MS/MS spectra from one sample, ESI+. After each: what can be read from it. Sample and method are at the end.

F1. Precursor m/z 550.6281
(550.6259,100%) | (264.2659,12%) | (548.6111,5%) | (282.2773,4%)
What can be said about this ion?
Ion formula C38H80N+; adduct and structure open. RT = 9.0 min

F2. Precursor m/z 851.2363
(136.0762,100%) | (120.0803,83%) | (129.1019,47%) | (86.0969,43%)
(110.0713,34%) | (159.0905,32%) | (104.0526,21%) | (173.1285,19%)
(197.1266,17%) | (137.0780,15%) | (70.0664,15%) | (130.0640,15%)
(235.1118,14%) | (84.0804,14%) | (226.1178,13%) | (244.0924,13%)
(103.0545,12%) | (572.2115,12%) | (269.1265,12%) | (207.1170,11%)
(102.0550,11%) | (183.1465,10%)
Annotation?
Low-mass fragments fit 173.1285 C8H17N2O2+, 136.0762 C8H10NO+, 129.1019 C6H13N2O+, 120.0803 C8H10N+, 110.0713 C5H8N3+, 103.0545 C8H7+, 102.0550 C4H8NO2+, 86.0969 C5H12N+, 84.0804 C5H10N+. No confident formula. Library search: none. RT = 5.3 min

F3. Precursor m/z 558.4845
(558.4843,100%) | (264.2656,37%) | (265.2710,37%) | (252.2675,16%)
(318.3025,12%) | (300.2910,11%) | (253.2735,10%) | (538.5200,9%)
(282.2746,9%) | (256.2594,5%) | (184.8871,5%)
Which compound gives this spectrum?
Probably Cer 34:2;O2, C34H65NO3, as [M+Na]+. RT = 9.2 min

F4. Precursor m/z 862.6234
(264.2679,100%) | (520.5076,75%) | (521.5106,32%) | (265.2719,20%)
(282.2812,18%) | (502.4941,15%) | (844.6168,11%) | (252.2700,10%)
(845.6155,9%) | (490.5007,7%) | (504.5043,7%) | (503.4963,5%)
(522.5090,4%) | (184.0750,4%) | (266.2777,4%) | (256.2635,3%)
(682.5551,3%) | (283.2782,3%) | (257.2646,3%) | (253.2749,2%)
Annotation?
Best ion formula, uncertain: C46H88NO13+. The call may need more than this one scan. RT = 8.5 min.
Assigned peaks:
- 184.0750 C12H10NO+
- 264.2679 C18H34N+
- 520.5076 C34H66NO2+
- 844.6168 C46H86NO12+ loss of H2O

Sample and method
Organism or sample type: Homo sapiens
Instrument: impact
Sample: material: intestinal biopsy; clinical group: inflammatory bowel disease
Accession: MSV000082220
